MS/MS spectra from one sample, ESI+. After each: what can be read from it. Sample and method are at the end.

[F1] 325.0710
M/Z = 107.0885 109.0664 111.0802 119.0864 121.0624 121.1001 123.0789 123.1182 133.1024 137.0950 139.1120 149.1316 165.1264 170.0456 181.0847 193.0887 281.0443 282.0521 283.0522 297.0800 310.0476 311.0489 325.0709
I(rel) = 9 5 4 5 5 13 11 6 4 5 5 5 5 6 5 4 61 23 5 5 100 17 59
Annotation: Small ions: 170.0456 C7H8NO4+. Formula: undetermined. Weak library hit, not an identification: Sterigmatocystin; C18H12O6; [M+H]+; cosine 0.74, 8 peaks. RT 270 s.

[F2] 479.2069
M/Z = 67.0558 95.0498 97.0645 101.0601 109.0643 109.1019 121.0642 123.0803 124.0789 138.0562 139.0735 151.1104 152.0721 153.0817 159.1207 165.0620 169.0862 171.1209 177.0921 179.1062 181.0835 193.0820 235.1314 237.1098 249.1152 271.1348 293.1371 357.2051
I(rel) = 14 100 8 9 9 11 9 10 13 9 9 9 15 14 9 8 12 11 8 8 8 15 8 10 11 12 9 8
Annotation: Tentative composition C28H31O7+. A better scan would help confirm this. RT 271 s.
Structure candidates for C28H32O8 [M+H-H2O]+, most likely first: bisorbibutenolide, CC=CC=CC(=O)C1C(C2(C)OC(=O)C(C)=C2O)C2C(=C(O)C=CC=CC)C(=O)C1(C)C(=O)C2(C)O (12%); not listed (88%)
Peak assignments: m/z 95.0498 C6H7O+; m/z 97.0645 C6H9O+; m/z 101.0601 C5H9O2+; m/z 109.0643 C7H9O+; m/z 109.1019 C8H13+; m/z 121.0642 C8H9O+; m/z 169.0862 C9H13O3+; m/z 177.0921 C11H13O2+; m/z 179.1062 C11H15O2+

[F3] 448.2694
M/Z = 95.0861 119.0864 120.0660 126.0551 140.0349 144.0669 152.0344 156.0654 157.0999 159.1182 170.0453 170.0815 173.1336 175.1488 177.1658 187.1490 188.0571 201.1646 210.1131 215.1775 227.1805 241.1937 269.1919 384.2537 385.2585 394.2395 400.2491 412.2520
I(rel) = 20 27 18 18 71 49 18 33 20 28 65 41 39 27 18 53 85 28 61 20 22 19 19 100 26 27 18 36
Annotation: Tentative composition C25H38NO6+. RT 279 s.
Structure candidates for C25H37NO6 [M+H]+, most likely first: CC1=CC2CC(C)CCC2C(C)(C(O)=C2C(=O)C(CO)N(C)C2=O)C1C=CC(O)C(C)O (21%); not listed (79%)
Peak assignments: m/z 95.0861 C7H11+; m/z 119.0864 C9H11+; m/z 120.0660 C4H10NO3+; m/z 126.0551 C6H8NO2+; m/z 140.0349 C6H6NO3+; m/z 152.0344 C7H6NO3+; m/z 156.0654 C7H10NO3+; m/z 159.1182 C12H15+; m/z 170.0453 C7H8NO4+; m/z 170.0815 C8H12NO3+; m/z 173.1336 C13H17+; m/z 175.1488 C13H19+; m/z 187.1490 C14H19+; m/z 201.1646 C15H21+; m/z 210.1131 C11H16NO3+; m/z 227.1805 C17H23+; m/z 384.2537 C24H34NO3+ (CH2O2 + H2O lost); m/z 394.2395 C25H32NO3+ (3 H2O lost); m/z 400.2491 C24H34NO4+ (CH4O2 lost)

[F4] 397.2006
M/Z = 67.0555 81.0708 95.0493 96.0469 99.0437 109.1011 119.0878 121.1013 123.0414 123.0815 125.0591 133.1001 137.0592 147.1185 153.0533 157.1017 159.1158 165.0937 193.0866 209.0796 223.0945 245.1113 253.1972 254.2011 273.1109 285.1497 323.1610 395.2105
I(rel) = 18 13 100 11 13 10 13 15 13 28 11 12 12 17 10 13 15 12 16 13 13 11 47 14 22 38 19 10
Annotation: Tentative composition C24H29O5+. A better scan would help confirm this. RT 280 s.
Peak assignments: m/z 81.0708 C6H9+; m/z 95.0493 C6H7O+; m/z 99.0437 C5H7O2+; m/z 109.1011 C8H13+; m/z 121.1013 C9H13+; m/z 125.0591 C7H9O2+; m/z 137.0592 C8H9O2+; m/z 157.1017 C12H13+; m/z 193.0866 C11H13O3+; m/z 285.1497 C18H21O3+ (C6H8O2 lost)

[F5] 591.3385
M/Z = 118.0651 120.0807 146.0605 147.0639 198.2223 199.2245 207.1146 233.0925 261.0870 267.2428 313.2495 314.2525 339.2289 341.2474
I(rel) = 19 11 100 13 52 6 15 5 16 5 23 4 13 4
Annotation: Small ions: 120.0807 C8H10N+, 118.0651 C8H8N+. Formula: undetermined. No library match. RT 281 s.

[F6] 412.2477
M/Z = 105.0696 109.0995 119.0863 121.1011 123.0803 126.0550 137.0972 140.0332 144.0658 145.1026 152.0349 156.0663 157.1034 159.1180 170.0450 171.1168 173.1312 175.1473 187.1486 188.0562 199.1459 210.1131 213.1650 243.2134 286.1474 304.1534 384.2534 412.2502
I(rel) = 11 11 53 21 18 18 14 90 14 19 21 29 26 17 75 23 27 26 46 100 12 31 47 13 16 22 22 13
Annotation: Tentative composition C25H34NO4+. RT 284 s.
Peak assignments: m/z 105.0696 C8H9+; m/z 119.0863 C9H11+; m/z 121.1011 C9H13+; m/z 126.0550 C6H8NO2+; m/z 137.0972 C9H13O+; m/z 144.0658 C6H10NO3+; m/z 152.0349 C7H6NO3+; m/z 156.0663 C7H10NO3+; m/z 159.1180 C12H15+; m/z 170.0450 C7H8NO4+; m/z 171.1168 C13H15+; m/z 187.1486 C14H19+; m/z 210.1131 C11H16NO3+; m/z 213.1650 C16H21+ (C9H13NO4 lost); m/z 384.2534 C24H34NO3+ (CO lost); m/z 412.2502 C25H34NO4+ (precursor)

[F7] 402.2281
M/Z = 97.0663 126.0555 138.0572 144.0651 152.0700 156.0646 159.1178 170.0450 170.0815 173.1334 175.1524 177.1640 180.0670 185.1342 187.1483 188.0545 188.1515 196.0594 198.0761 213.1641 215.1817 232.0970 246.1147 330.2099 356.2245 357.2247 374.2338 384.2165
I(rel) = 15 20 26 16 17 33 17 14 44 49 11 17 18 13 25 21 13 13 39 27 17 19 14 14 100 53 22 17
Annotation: C23H32NO5+; most likely C23H31NO5 as [M+H]+. No structure assigned. RT 289 s.

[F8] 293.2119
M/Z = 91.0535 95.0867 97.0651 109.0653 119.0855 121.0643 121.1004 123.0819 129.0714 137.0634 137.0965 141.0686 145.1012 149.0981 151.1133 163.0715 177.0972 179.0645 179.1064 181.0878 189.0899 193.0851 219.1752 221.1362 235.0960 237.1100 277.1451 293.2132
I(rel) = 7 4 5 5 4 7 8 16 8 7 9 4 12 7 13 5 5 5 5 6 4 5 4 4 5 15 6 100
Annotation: Tentative composition C18H29O3+. RT 293 s.

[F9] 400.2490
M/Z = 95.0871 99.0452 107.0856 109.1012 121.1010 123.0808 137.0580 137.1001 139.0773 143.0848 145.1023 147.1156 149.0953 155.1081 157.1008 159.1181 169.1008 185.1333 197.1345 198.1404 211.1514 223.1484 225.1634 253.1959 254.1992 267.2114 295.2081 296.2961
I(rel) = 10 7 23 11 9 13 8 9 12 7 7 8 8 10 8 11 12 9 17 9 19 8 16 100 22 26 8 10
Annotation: Small ions: 109.1012 C8H13+, 107.0856 C8H11+. Formula: undetermined. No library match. RT 297 s.

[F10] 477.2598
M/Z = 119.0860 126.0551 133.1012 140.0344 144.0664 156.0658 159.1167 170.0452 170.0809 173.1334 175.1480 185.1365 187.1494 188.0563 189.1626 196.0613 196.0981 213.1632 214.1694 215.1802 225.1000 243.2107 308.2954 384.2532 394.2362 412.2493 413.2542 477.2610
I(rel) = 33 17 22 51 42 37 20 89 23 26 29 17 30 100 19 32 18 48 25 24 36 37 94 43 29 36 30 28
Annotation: Small ions: 173.1334 C13H17+, 170.0452 C7H8NO4+, 156.0658 C7H10NO3+, 140.0344 C6H6NO3+, 133.1012 C10H13+, 126.0551 C6H8NO2+, 119.0860 C9H11+. Formula: undetermined. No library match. RT 307 s.

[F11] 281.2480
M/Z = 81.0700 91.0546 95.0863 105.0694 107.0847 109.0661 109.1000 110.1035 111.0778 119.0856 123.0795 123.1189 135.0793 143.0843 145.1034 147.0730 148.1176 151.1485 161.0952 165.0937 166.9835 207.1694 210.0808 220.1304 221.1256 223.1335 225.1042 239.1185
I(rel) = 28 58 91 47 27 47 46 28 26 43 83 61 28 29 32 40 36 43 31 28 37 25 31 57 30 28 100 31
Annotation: Tentative composition C18H33O2+. Some main peaks are unassigned, so the spectrum may be mixed. RT 310 s.

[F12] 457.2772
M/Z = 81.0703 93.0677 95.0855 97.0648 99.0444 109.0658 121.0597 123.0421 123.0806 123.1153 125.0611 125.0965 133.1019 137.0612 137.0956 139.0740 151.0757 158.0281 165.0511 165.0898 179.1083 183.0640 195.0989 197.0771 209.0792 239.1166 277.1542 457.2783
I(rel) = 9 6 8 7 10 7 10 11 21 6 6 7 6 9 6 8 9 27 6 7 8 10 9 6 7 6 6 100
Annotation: Small ions: 151.0757 C9H11O2+, 133.1019 C10H13+, 125.0965 C8H13O+, 99.0444 C5H7O2+, 97.0648 C6H9O+, 95.0855 C7H11+, 81.0703 C6H9+. Formula: undetermined. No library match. RT 310 s.

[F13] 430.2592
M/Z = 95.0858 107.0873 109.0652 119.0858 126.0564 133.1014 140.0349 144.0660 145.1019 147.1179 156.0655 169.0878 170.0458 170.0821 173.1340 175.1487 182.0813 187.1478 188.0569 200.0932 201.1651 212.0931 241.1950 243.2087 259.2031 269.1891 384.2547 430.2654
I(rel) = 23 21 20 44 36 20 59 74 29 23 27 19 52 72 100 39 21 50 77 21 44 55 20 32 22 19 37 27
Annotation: C25H36NO5+; most likely C25H35NO5 as [M+H]+. No structure assigned. RT 317 s.
Structure candidates for C25H35NO5 [M+H]+, most likely first: CC1=CC2CC(C)CCC2C2(C)C(=C3C(=O)C(CO)N(C)C3=O)OC(C=CC(C)O)C12 (14%); not listed (86%)
Peak assignments: m/z 95.0858 C7H11+; m/z 109.0652 C7H9O+; m/z 119.0858 C9H11+; m/z 133.1014 C10H13+; m/z 140.0349 C6H6NO3+; m/z 144.0660 C6H10NO3+; m/z 145.1019 C11H13+; m/z 147.1179 C11H15+; m/z 156.0655 C7H10NO3+; m/z 170.0458 C7H8NO4+; m/z 170.0821 C8H12NO3+; m/z 175.1487 C13H19+; m/z 182.0813 C9H12NO3+; m/z 187.1478 C14H19+; m/z 200.0932 C9H14NO4+; m/z 201.1651 C15H21+; m/z 212.0931 C10H14NO4+; m/z 241.1950 C18H25+ (C7H11NO5 lost); m/z 384.2547 C24H34NO3+ (CH2O2 lost)

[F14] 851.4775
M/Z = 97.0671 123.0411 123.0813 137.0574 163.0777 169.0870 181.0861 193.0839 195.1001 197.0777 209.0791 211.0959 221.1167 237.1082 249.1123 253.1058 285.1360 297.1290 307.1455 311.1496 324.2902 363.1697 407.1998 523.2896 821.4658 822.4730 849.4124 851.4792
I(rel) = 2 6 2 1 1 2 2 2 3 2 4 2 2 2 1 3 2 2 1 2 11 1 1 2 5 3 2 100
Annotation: Precursor loses CH2O to 821.4658. Formula: undetermined. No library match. RT 328 s.

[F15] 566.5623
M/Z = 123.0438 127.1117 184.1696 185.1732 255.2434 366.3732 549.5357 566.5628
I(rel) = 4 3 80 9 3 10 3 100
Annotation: C35H72N3O2+; most likely C35H71N3O2 as [M+H]+. No structure assigned. Likely class: Fatty Acyls. RT 360 s.
Structure candidates for C35H71N3O2 [M+H]+, most likely first: CCCCCCCCCCCCCCCCCCCC(=O)NCCCCNCCCNC(=O)CCCCCCC (in silico) (14%); not listed (86%)
Peak assignments: m/z 127.1117 C8H15O+; m/z 184.1696 C11H22NO+; m/z 255.2434 C15H31N2O+; m/z 366.3732 C24H48NO+; m/z 549.5357 C35H69N2O2+ (NH3 lost); m/z 566.5628 C35H72N3O2+ (precursor)

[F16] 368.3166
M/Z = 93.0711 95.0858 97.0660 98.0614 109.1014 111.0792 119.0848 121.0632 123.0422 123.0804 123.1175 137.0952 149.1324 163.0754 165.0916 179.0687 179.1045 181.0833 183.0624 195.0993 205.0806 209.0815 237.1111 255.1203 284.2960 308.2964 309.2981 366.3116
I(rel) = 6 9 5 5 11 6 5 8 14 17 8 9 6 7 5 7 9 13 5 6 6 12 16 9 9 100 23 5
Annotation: C22H42NO3+; most likely C22H41NO3 as [M+H]+. No structure assigned. RT 372 s.
Peak assignments: m/z 95.0858 C7H11+; m/z 97.0660 C6H9O+; m/z 109.1014 C8H13+; m/z 119.0848 C9H11+; m/z 123.1175 C9H15+; m/z 149.1324 C11H17+; m/z 163.0754 C10H11O2+; m/z 165.0916 C10H13O2+; m/z 284.2960 C18H38NO+ (C4H4O2 lost); m/z 308.2964 C20H38NO+ (C2H4O2 lost)

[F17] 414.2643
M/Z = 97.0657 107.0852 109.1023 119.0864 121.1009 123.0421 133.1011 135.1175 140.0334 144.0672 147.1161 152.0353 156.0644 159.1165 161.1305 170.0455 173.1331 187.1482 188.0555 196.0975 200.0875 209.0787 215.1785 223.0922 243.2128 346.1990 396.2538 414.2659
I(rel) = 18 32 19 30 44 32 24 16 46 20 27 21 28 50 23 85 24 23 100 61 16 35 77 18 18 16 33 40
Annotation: C25H36NO4+; most likely C25H35NO4 as [M+H]+. No structure assigned. RT 395 s.
Structure candidates for C25H35NO4 [M+H]+, most likely first: Phomasetin, CC=CC=CC1C(C)=CC2CC(C)CCC2C1(C)C(O)=C1C(=O)C(CO)N(C)C1=O (30%); Coniosetin, CC=CC=CC1C(C)=CC2CC(C)CCC2C1(C)C(O)=C1C(=O)C(C(C)O)N=C1O (16%); not listed (54%)
Peak assignments: m/z 97.0657 C6H9O+; m/z 107.0852 C8H11+; m/z 109.1023 C8H13+; m/z 119.0864 C9H11+; m/z 121.1009 C9H13+; m/z 133.1011 C10H13+; m/z 135.1175 C10H15+; m/z 152.0353 C7H6NO3+; m/z 159.1165 C12H15+; m/z 170.0455 C7H8NO4+; m/z 173.1331 C13H17+; m/z 187.1482 C14H19+; m/z 196.0975 C10H14NO3+; m/z 396.2538 C25H34NO3+ (H2O lost); m/z 414.2659 C25H36NO4+ (precursor)

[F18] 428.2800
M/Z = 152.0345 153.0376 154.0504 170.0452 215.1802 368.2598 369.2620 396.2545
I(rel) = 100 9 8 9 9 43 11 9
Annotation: C26H38NO4+; most likely C26H37NO4 as [M+H]+. No structure assigned. A better scan would help confirm this. RT 397 s.
Peak assignments: m/z 152.0345 C7H6NO3+; m/z 154.0504 C7H8NO3+; m/z 170.0452 C7H8NO4+; m/z 215.1802 C16H23+; m/z 368.2598 C24H34NO2+ (C2H4O2 lost); m/z 396.2545 C25H34NO3+ (CH4O lost)

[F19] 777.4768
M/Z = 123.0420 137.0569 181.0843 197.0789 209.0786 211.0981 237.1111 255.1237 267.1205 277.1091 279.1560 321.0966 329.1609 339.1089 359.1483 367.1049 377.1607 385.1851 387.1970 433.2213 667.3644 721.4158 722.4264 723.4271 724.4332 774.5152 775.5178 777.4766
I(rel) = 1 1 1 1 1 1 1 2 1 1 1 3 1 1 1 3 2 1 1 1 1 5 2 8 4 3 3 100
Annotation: Precursor loses C4H8 to 721.4158. Formula: undetermined. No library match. RT 419 s.

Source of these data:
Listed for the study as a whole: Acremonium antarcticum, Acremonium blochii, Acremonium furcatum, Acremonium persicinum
Instrument: impact HD
Preparation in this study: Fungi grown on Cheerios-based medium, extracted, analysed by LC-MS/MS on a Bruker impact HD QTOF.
Method: LC-MS/MS, Bruker impact HD
Medium: Cheerios-based medium
Data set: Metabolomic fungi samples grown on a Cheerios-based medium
